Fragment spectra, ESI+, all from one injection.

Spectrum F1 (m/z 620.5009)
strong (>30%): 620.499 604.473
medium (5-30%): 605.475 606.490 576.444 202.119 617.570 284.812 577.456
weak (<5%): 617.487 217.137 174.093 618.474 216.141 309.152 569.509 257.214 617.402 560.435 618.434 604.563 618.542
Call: Tentatively the lipid Cer 36:1;O3 (C36H71NO4, [M+K]+). This ion alone may not settle the call. RT = 12.4 min.
Peaks: 217.137 = C13H22K+; 576.444 = C33H63KNO4+ (C3H8 lost); 577.456 = C34H66KO4+ (C2H5N lost); 604.473 = C35H67KNO4+ (CH4 lost); 606.490 = C35H69KNO4+ (CH2 lost); 620.499 = C36H71KNO4+ (precursor)

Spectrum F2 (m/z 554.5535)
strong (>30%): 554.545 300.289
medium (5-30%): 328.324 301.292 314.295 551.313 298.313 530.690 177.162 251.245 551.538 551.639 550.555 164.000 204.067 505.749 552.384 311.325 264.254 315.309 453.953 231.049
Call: Candidate ion formulas, none certain: C35H72NO3+ (37% of fragment height). RT = 12.7 min

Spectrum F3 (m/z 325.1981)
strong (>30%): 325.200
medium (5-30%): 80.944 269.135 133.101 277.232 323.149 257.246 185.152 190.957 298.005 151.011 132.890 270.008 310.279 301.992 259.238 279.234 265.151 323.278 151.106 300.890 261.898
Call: Mass differences fit C4H8 to 269.135. RT = 9.0 min

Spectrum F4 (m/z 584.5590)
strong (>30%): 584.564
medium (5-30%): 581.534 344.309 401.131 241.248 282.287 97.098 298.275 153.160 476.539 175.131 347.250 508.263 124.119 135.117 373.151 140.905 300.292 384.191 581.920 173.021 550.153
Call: No confident match or formula. RT = 10.9 min

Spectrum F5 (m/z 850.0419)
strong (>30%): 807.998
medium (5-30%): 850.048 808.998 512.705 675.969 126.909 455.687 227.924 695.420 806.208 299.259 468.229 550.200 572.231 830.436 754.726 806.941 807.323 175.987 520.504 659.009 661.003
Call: Mass differences fit C3H6 to 807.998. RT = 8.7 min

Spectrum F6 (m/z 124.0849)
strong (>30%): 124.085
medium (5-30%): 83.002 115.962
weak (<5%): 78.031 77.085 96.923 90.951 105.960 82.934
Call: Reads as inorganic or metal-containing ion. A better scan would help confirm this. RT = 9.9 min

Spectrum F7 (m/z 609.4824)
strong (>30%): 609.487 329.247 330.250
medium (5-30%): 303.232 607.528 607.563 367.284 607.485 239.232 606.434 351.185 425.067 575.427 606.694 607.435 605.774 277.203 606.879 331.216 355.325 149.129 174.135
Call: Tentative composition C40H65O4+. A better scan would help confirm this. RT = 13.3 min.
Peaks: 303.232 = C20H31O2+; 329.247 = C22H33O2+; 367.284 = C22H39O4+; 609.487 = C40H65O4+ (precursor)

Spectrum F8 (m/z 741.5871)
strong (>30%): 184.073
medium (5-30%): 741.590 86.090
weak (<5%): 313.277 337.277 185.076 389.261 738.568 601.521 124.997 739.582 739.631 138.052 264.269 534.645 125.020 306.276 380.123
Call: Tentative composition C42H82N2O6P+. RT = 10.5 min.
Peaks: 184.073 = C5H15NO4P+; 741.590 = C42H82N2O6P+ (precursor)

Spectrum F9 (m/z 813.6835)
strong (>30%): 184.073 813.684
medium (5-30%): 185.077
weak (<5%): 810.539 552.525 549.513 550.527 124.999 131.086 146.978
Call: Likely the lipid SM 42:2;O2 (C47H93N2O6P, [M+H]+). RT = 10.9 min.
Peaks: 184.073 = C5H15NO4P+; 813.684 = C47H94N2O6P+ (precursor)

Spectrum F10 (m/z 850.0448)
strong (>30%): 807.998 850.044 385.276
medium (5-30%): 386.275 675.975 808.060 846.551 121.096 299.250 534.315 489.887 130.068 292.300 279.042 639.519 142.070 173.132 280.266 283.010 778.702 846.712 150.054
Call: Mass differences fit C3H6 to 807.998. RT = 10.2 min

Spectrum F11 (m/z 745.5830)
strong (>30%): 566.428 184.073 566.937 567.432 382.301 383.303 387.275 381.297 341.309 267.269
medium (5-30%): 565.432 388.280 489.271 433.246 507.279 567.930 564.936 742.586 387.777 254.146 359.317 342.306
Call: Unknown. RT = 10.7 min

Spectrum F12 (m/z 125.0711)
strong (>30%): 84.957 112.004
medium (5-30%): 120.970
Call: Tentative composition C6H9N2O+. RT = 7.4 min

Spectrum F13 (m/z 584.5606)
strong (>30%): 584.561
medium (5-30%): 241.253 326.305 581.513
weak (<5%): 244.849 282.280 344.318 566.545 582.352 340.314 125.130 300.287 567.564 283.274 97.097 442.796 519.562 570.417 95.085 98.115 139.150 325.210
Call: Tentative composition C36H74NO4+. RT = 11.7 min

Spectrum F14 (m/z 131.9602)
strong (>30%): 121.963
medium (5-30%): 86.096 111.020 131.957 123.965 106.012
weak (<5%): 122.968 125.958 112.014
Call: Reads as inorganic or metal-containing ion. RT = 12.8 min

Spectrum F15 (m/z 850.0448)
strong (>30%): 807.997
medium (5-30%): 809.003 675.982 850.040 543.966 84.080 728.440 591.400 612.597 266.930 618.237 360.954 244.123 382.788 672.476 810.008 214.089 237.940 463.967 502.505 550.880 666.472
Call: Mass differences fit C3H6 to 807.997. RT = 8.1 min

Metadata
Species: Mus musculus
MS platform: maXis
Sample: antibiotics: none; health: NASH, no IgA; time: 6 months; genotype: Iga knockout; strain: C57Bl/6; treatment: normal chow diet; method: reverse phase C18, ESI positive, maXis Impact HD; material: feces; extract: ethanol-water (9:1)
Dataset: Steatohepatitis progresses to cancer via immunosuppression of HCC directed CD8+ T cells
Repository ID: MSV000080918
